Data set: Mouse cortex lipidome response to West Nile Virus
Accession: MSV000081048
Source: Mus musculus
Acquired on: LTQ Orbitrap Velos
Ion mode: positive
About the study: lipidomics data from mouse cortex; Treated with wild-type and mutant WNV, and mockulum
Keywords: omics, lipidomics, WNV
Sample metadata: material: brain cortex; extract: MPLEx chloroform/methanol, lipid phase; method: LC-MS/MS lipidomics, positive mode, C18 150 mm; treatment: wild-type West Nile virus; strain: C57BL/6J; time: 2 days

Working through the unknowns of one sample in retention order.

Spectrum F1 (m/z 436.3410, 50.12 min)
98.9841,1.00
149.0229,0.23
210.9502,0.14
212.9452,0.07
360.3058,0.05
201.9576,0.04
Best ion formula, uncertain: C26H46NO4+. Much of the strong signal is not assigned to this ion.

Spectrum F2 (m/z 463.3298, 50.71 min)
351.2062,1.00 C22H27N2O2+
463.3313,0.99 C30H43N2O2+ precursor
350.1988,0.89 C22H26N2O2+•
251.0813,0.53 C15H11N2O2+
363.2065,0.18 C23H27N2O2+
239.0813,0.17 C14H11N2O2+
364.2095,0.08
445.3209,0.04 C30H41N2O+
[M+H]+ of C30H42N2O2; a weak lead is 1,4-bis(octylamino)anthracene-9,10-dione, CCCCCCCCNc1ccc(NCCCCCCCC)c2c1C(=O)c1ccccc1C2=O or something close to it. Class: Anthracenes. Estimated probability 0.53.
Ranked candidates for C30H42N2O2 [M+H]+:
  1,4-bis(octylamino)anthracene-9,10-dione, CCCCCCCCNc1ccc(NCCCCCCCC)c2c1C(=O)c1ccccc1C2=O, p=0.26
  1,4-bis(2-ethylhexylamino)anthracene-9,10-dione, CCCCC(CC)CNc1ccc(NCC(CC)CCCC)c2c1C(=O)c1ccccc1C2=O, p=0.26
  something else, p=0.48

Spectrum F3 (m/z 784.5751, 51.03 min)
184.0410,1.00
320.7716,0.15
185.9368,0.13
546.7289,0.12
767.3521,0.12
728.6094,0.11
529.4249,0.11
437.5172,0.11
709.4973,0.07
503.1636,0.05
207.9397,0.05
Best ion formula, uncertain: C44H81NO8P+. The selected precursor is its M+2 isotope peak.

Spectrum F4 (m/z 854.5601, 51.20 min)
671.5008,1.00
146.9816,0.45 C2H5NaO4P+
649.5189,0.17
795.4925,0.10 C45H73NaO8P+
184.0731,0.07
Likely formula C48H82NO8P ([M+Na]+, ion C48H82NNaO8P+). Class: Glycerophospholipids. Estimated probability 0.87.

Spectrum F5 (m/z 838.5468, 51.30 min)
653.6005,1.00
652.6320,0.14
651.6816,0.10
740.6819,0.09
Ion formula C46H79NO10P+; adduct and structure open. The selected precursor is its M+2 isotope peak.

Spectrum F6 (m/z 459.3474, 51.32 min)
376.2758,1.00 C24H39ClN+
442.3229,0.88 C29H45ClN+
206.0728,0.60 C12H13ClN+
459.3489,0.33 C29H48ClN2+ precursor
320.3304,0.16 C22H42N+
170.0961,0.14 C12H12N+
254.2839,0.06 C17H36N+
207.0804,0.04
171.1039,0.04
Best ion formula, uncertain: C29H48ClN2+. Estimated probability 0.50.

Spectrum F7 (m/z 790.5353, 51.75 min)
649.5311,1.00 C40H74O4P+
478.3466,0.63
662.4181,0.63 C37H61NO7P+
605.7343,0.51
661.4991,0.22
772.4908,0.20
692.9695,0.17
663.5145,0.16
527.4373,0.16
312.2756,0.06
Best ion formula, uncertain: C45H77NO8P+. Estimated probability 0.55.

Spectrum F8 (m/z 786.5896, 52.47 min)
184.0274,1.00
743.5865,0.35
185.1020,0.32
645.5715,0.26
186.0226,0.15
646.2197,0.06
Neutral losses: HNCO to 743.5865, C2H8NO4P to 645.5715.

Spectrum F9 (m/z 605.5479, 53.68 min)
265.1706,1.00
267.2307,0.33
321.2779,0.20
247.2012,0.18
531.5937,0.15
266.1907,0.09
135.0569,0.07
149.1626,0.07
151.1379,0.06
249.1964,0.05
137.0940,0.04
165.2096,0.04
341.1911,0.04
Ion formula C39H73O4+; adduct and structure open. A better scan would help confirm this.

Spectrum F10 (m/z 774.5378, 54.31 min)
198.0540,1.00 C12H8NO2+
390.2505,0.90
385.2612,0.16 C24H35NO3+•
756.6790,0.15
650.7634,0.06
Best ion formula, uncertain: C45H77NO7P+. A better scan would help confirm this. Estimated probability 0.76.

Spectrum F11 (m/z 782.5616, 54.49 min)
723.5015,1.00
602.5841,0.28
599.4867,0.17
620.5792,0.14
Best ion formula, uncertain: C42H82NNaO8P+. A better scan would help confirm this. Much of the strong signal is not assigned to this ion.

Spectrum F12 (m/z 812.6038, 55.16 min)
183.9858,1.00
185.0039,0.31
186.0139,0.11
Best ion formula, uncertain: C46H85NO8P+. The selected precursor is its M+2 isotope peak.

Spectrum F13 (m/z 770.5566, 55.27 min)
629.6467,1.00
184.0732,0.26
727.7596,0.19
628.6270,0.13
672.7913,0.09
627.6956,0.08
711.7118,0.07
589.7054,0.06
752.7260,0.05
Best ion formula, uncertain: C43H79NO8P+. The selected precursor is its M+2 isotope peak.

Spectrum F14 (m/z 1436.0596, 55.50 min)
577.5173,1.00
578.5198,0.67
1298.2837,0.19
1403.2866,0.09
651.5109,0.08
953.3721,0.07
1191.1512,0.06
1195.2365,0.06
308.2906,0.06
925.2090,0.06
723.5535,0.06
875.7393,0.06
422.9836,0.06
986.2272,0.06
Best ion formula, uncertain: C78H153N2O16P2+. This ion alone may not settle the call. Much of the strong signal is not assigned to this ion.

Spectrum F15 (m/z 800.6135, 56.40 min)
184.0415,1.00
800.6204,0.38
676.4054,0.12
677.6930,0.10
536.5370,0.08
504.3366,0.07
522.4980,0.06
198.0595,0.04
Best ion formula, uncertain: C45H87NO8P+. Much of the strong signal is not assigned to this ion.

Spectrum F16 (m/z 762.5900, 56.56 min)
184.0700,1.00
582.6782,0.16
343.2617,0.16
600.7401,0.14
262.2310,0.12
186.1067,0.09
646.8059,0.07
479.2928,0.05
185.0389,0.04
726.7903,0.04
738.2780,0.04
Best ion formula, uncertain: C42H83NO8P+. The selected precursor is its M+2 isotope peak.

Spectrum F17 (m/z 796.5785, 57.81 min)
184.0730,1.00 C5H15NO4P+
655.5649,0.16 C43H75O4+
167.9793,0.08
Best ion formula, uncertain: C45H83NO8P+. A better scan would help confirm this. Estimated probability 0.62.

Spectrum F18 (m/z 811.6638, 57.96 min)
184.0496,1.00
752.6154,0.37
629.6303,0.29 C40H82N2NaO+
793.7576,0.23
627.8766,0.20
630.8578,0.20
631.9033,0.11
713.5355,0.09
753.7947,0.07
185.1617,0.07
628.4973,0.06
647.6696,0.04 C44H87O2+
Best ion formula, uncertain: C45H93N2NaO6P+. A better scan would help confirm this. Estimated probability 0.69.

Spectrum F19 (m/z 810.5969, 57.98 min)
751.5894,1.00 C44H82NO6P+•
183.9623,0.74
630.6086,0.50
627.6144,0.27
648.7018,0.18
629.7167,0.15
646.7119,0.11
628.8877,0.11
655.6522,0.08
752.3995,0.07
669.7980,0.05
Likely the lipid PC 38:4 (C46H84NO8P, [M+H]+). Estimated probability 0.71.

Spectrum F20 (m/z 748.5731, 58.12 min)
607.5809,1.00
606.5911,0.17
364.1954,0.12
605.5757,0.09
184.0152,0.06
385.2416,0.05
Tentatively the lipid PC 33:1 (C41H80NO8P, [M+H]+). The selected precursor is its M+2 isotope peak. Estimated probability 0.50.

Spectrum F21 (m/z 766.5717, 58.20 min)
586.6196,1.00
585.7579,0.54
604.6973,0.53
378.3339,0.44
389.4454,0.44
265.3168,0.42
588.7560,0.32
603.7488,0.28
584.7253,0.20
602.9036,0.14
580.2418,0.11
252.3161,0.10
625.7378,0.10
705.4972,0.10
Best ion formula, uncertain: C44H81NO7P+. A better scan would help confirm this. Much of the strong signal is not assigned to this ion.

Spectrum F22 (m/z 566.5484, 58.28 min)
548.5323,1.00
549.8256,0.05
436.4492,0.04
Ion formula C36H72NO3+; adduct and structure open.

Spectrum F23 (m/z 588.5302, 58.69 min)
264.2290,1.00 C15H31NNaO+
265.2300,0.10
342.4053,0.07
Tentatively the lipid Cer 36:1;O2 (C36H71NO3, [M+Na]+). This ion alone may not settle the call. Estimated probability 0.59.

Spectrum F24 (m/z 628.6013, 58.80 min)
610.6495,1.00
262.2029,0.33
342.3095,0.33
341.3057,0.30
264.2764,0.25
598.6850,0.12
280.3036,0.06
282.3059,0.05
Ion formula C42H78NO2+; adduct and structure open. A better scan would help confirm this. Much of the strong signal is not assigned to this ion.

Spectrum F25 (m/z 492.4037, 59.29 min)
228.2319,1.00 C14H30NO+
282.2790,0.32 C18H36NO+
265.2523,0.11 C18H33O+
247.2418,0.10 C18H31+
Best ion formula, uncertain: C30H54NO4+. A better scan would help confirm this. Estimated probability 0.69.

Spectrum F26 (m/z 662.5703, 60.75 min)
645.5478,1.00 C41H73O5+
313.2149,0.17 C21H29O2+
627.5647,0.15
389.2994,0.14
315.2149,0.05 C17H31O5+
Likely formula C41H72O5 ([M+NH4]+, ion C41H76NO5+). Class: Glycerolipids. Estimated probability 0.86.

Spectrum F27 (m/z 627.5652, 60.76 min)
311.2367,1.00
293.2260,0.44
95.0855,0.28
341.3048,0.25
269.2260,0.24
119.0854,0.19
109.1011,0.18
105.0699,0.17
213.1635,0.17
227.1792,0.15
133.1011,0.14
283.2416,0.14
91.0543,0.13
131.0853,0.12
Low-mass fragments fit 133.1011 C10H13+, 131.0853 C10H11+, 119.0854 C9H11+, 109.1011 C8H13+, 105.0699 C8H9+, 95.0855 C7H11+, 91.0543 C7H7+. Formula candidates: C37H75N2O5+ (score 0.49, explains 100%).

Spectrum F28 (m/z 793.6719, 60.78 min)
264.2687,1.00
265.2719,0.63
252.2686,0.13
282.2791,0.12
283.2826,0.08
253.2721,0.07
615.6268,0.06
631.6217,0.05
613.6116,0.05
Tentatively the lipid HexCer 42:2;O2 (C48H91NO8, [M+H-H2O]+). The selected precursor is its M+1 isotope peak. Estimated probability 0.59.

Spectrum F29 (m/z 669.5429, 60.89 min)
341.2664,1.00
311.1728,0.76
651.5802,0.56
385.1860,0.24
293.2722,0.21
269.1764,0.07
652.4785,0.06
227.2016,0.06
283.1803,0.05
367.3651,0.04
Ion formula C43H73O5+; adduct and structure open. A better scan would help confirm this. Much of the strong signal is not assigned to this ion.
